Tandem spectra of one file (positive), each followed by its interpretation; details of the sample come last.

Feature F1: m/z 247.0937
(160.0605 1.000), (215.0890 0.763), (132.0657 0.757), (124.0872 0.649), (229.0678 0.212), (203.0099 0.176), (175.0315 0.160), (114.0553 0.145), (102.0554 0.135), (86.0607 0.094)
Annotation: By mass alone: 160.0605 C6H10NO4+, 132.0657 C5H10NO3+, 124.0872 C6H10N3+, 114.0553 C5H8NO2+, 102.0554 C4H8NO2+. tR 0.3 min.

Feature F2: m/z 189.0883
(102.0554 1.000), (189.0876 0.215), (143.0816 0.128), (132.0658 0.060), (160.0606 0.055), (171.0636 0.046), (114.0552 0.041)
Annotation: Mass differences fit CH2O2 to 143.0816. By mass alone: 160.0606 C6H10NO4+, 143.0816 C6H11N2O2+, 132.0658 C5H10NO3+, 102.0554 C4H8NO2+. tR 0.3 min.

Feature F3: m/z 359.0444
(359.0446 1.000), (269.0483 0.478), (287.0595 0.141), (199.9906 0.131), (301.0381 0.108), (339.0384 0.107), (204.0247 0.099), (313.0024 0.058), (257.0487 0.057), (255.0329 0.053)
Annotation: Mass differences fit HF to 339.0384, C2H6O to 313.0024. tR 0.4 min.

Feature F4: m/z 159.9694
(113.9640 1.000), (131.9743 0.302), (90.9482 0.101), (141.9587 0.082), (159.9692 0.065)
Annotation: Reads as inorganic or metal-containing ion. Estimated probability 0.80. tR 0.4 min.

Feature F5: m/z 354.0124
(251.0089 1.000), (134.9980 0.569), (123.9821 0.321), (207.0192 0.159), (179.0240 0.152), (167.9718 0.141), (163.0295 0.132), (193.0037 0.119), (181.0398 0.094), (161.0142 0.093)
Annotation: Probably not a sample metabolite as such: iron adduct ion, FeC9H16NO10+. Estimated probability 0.65. tR 0.4 min.

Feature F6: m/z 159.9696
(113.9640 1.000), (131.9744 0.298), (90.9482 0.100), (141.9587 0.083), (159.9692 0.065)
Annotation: Reads as inorganic or metal-containing ion. Estimated probability 0.80. tR 0.9 min.

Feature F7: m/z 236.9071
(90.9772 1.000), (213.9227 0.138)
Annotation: Reads as inorganic or metal-containing ion. Estimated probability 0.80. tR 1.4 min.

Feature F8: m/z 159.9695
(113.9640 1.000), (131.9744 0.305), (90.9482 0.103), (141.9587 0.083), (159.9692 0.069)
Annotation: Reads as inorganic or metal-containing ion. Estimated probability 0.80. tR 1.6 min.

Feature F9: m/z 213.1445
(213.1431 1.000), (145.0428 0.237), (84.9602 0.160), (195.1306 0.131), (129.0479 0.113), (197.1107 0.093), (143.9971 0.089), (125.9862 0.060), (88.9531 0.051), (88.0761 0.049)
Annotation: Not annotated. tR 5.6 min.

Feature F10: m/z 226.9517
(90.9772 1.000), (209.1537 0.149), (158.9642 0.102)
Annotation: Reads as inorganic or metal-containing ion. Estimated probability 0.65. tR 6.0 min.

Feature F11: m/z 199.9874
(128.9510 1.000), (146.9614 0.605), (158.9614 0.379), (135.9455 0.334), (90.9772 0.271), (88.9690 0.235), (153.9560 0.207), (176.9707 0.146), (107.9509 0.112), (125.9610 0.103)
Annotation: Reads as inorganic or metal-containing ion. Estimated probability 0.80. tR 6.3 min.

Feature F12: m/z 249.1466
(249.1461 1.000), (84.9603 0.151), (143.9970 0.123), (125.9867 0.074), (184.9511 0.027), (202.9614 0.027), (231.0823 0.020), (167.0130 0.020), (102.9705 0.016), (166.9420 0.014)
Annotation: Tentative composition C13H22NaO3+. This ion alone may not settle the call. tR 6.7 min.

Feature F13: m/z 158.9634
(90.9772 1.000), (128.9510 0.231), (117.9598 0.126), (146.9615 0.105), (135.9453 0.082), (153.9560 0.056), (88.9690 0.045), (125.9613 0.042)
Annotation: Reads as inorganic or metal-containing ion. Estimated probability 0.80. tR 7.5 min.

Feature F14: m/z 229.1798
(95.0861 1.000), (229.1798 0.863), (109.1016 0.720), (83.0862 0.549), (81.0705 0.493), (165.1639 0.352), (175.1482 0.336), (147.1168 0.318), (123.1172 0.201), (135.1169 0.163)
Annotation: Ion C13H25O3+, likely [M+H]+ of C13H24O3; structure open. Estimated probability 0.88. tR 7.6 min.
Annotated peaks: 81.0705 C6H9+ | 83.0862 C6H11+ | 95.0861 C7H11+ | 109.1016 C8H13+ | 123.1172 C9H15+ | 135.1169 C10H15+ (C3H10O3 lost) | 147.1168 C11H15+ (C2H10O3 lost) | 165.1639 C12H21+ (CH2O2 + H2O lost) | 175.1482 C13H19+ (3 H2O lost) | 229.1798 C13H25O3+ (precursor)
Possible structures for C13H24O3 [M+H]+ (probability): 12-keto tridecanoic acid, CC(=O)CCCCCCCCCCC(=O)O (15%) | something else (85%)

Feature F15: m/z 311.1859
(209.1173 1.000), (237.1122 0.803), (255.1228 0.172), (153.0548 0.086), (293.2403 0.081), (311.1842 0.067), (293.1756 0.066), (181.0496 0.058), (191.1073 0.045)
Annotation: Ion C17H27O5+, likely [M+H]+ of C17H26O5; structure open. Estimated probability 0.83. tR 7.7 min.
Annotated peaks: 153.0548 C8H9O3+ | 181.0496 C9H9O4+ | 191.1073 C12H15O2+ | 209.1173 C12H17O3+ | 237.1122 C13H17O4+ (C4H10O lost) | 255.1228 C13H19O5+ (C4H8 lost) | 293.1756 C17H25O4+ (H2O lost) | 311.1842 C17H27O5+ (precursor)

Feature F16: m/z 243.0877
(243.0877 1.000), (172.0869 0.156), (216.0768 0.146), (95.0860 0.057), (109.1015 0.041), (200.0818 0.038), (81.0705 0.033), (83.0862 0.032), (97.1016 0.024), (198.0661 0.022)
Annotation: Tentatively lumichrome, Cc1cc2nc3[nH]c(=O)[nH]c(=O)c3nc2cc1C (C12H10N4O2, [M+H]+). Class: Pteridines and derivatives. Estimated probability 0.63. tR 8.2 min.
Annotated peaks: 172.0869 C10H10N3+ (C2HNO2 lost) | 198.0661 C11H8N3O+ (CH3NO lost) | 200.0818 C11H10N3O+ (HNCO lost) | 216.0768 C11H10N3O2+ (HCN lost) | 243.0877 C12H11N4O2+ (precursor)
Possible structures for C12H10N4O2 [M+H]+ (probability): lumichrome, Cc1cc2nc3[nH]c(=O)[nH]c(=O)c3nc2cc1C (63%) | 8,9-dimethyl-1H-pyrimido[5,4-c]cinnoline-2,4-dione, Cc1cc2nnc3c(=O)[nH]c(=O)[nH]c3c2cc1C (12%) | 1,8-dimethylbenzo[g]pteridine-2,4-dione, Cc1ccc2nc3c(=O)[nH]c(=O)n(C)c3nc2c1 (5%) | something else (20%)

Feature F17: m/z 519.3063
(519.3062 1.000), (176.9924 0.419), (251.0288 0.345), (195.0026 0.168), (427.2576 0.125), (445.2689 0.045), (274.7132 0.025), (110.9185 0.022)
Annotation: Ion C24H49NaO8P+, likely [M+Na]+ of C24H49O8P; structure open. Estimated probability 0.98. tR 9.0 min.
Annotated peaks: 176.9924 C3H7NaO5P+ | 195.0026 C3H9NaO6P+ | 251.0288 C6H13NaO7P+ | 427.2576 C21H41NaO5P+ (C3H8O3 lost) | 445.2689 C21H43NaO6P+ (C3H6O2 lost) | 519.3062 C24H49NaO8P+ (precursor)

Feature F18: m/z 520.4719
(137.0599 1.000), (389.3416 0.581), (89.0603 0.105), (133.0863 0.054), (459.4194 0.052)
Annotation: Tentative formulas, best first: C33H62NO3+ (72% of fragment height). The first would be C33H61NO3 as [M+H]+. Assuming C33H62NO3+: fragments: 459.4194 C31H55O2+, 389.3416 C26H45O2+, 137.0599 C8H9O2+. tR 9.4 min.

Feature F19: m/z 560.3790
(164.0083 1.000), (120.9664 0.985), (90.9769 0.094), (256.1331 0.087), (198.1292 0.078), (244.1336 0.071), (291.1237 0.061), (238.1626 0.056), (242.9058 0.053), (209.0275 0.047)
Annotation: Tentative composition C29H54NO9+. This ion alone may not settle the call. Much of the strong signal is not assigned to this ion. tR 9.4 min.

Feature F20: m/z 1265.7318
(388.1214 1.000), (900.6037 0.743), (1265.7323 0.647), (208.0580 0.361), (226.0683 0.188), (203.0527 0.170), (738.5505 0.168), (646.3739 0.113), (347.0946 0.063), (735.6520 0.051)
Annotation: [M+Na]+ of C60H110N2O24; a weak lead is iGb4Cer t18:0/16:1, CCCCCCC=CCCCCCCCC(=O)NC(COC1OC(CO)C(OC2OC(CO)C(O)C(OC3OC(CO)C(O)C(OC4OC(CO)C(O)C(O)C4NC(C)=O)C3O)C2O)C(O)C1O)C(O)C(O)CCCCCCCCCCCCCC or something close to it. Class: Sphingolipids. This ion alone may not settle the call. Estimated probability 0.51. tR 10.3 min.
Annotated peaks: 203.0527 C6H12NaO6+ | 208.0580 C8H11NNaO4+ | 226.0683 C8H13NNaO5+ | 347.0946 C12H20NaO10+ | 388.1214 C14H23NNaO10+ | 1265.7323 C60H110N2NaO24+ (precursor)

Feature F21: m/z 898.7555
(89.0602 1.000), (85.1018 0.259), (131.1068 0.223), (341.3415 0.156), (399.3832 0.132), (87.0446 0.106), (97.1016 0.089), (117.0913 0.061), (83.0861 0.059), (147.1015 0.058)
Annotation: Tentative composition C49H104NO12+. Estimated probability 0.62. tR 10.5 min.
Annotated peaks: 83.0861 C6H11+ | 85.1018 C6H13+ | 87.0446 C4H7O2+ | 97.1016 C7H13+ | 117.0913 C6H13O2+ | 131.1068 C7H15O2+ | 147.1015 C7H15O3+ | 341.3415 C22H45O2+ | 399.3832 C25H51O3+

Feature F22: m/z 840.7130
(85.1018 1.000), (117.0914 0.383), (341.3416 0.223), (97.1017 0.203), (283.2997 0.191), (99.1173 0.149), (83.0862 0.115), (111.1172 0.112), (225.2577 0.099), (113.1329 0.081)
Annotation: Ion C46H98NO11+, likely [M+NH4]+ of C46H94O11; structure open. Estimated probability 0.89. tR 10.6 min.
Annotated peaks: 83.0862 C6H11+ | 85.1018 C6H13+ | 97.1017 C7H13+ | 99.1173 C7H15+ | 111.1172 C8H15+ | 113.1329 C8H17+ | 117.0914 C6H13O2+ | 225.2577 C16H33+ | 283.2997 C19H39O+ | 341.3416 C22H45O2+
Possible structures for C46H94O11 [M+NH4]+ (probability): CCCCCCCCCCCCCCCCOCC(C)OCC(C)OCC(C)OCC(C)OCC(C)OCC(C)OCC(C)OCC(C)OCC(C)OCC(C)O (in silico) (20%) | something else (80%)

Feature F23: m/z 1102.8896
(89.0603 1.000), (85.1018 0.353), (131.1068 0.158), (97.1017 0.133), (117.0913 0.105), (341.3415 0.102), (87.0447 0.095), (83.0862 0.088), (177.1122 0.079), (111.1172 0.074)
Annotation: By mass alone: 131.1068 C7H15O2+, 117.0913 C6H13O2+, 111.1172 C8H15+. tR 11.2 min.

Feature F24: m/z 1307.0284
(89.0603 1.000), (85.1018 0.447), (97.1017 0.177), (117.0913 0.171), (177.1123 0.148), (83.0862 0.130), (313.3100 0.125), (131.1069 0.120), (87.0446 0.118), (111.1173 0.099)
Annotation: By mass alone: 131.1069 C7H15O2+, 117.0913 C6H13O2+, 111.1173 C8H15+. tR 12.4 min.

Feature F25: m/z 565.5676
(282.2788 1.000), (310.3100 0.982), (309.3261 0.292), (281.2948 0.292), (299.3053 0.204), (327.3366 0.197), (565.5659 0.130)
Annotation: [M+H]+ of C36H72N2O2; a weak lead is N-[2-(hexadecanoylamino)ethyl]octadecanamide, CCCCCCCCCCCCCCCCCC(=O)NCCNC(=O)CCCCCCCCCCCCCCC or something close to it. Estimated probability 0.56. tR 13.3 min.
Annotated peaks: 281.2948 C18H37N2+ | 282.2788 C18H36NO+ | 299.3053 C18H39N2O+ | 309.3261 C20H41N2+ | 310.3100 C20H40NO+ | 327.3366 C20H43N2O+ | 565.5659 C36H73N2O2+ (precursor)
Possible structures for C36H72N2O2 [M+H]+ (probability): N-[2-(hexadecanoylamino)ethyl]octadecanamide, CCCCCCCCCCCCCCCCCC(=O)NCCNC(=O)CCCCCCCCCCCCCCC (56%) | something else (44%)

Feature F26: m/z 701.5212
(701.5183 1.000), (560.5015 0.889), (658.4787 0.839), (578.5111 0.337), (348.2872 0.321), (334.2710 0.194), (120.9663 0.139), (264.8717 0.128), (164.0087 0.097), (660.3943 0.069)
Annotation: Ion C36H75N2NaO7P+, likely [M+Na]+ of C36H75N2O7P; structure open. Class: Organic phosphoric acids and derivatives. Estimated probability 0.90. tR 13.7 min.
Annotated peaks: 164.0087 C2H8NNaO4P+ | 334.2710 C19H37NNaO2+ | 348.2872 C20H39NNaO2+ | 560.5015 C34H67NNaO3+ | 578.5111 C34H69NNaO4+ | 658.4787 C34H70NNaO7P+ (C2H5N lost) | 701.5183 C36H75N2NaO7P+ (precursor)

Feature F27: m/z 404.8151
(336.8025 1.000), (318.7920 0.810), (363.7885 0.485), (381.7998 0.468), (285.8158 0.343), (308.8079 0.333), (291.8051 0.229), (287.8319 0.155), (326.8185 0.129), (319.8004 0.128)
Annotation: Reads as inorganic or metal-containing ion. Estimated probability 0.80. tR 13.8 min.

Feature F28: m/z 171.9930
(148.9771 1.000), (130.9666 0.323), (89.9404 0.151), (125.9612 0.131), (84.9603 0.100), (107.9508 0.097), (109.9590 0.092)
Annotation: Reads as inorganic or metal-containing ion. Estimated probability 0.80. tR 14.4 min.

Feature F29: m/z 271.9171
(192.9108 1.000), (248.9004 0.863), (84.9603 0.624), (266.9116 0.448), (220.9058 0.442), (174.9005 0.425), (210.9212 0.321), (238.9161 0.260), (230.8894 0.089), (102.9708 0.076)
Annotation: Reads as inorganic or metal-containing ion. Estimated probability 0.80. tR 14.4 min.

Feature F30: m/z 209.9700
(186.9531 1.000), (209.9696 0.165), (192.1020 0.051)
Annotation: Reads as inorganic or metal-containing ion. Estimated probability 0.80. tR 14.5 min.

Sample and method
Source: Mus musculus
Acquired on: Q Exactive
Preparation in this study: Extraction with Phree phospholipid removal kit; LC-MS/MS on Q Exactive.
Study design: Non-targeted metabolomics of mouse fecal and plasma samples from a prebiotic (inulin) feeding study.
Sample: treatment: inulin prebiotic; extract: Phree phospholipid removal kit; material: plasma
Project: Plasma and Fecal Samples
Keywords: metabolomics, plasma
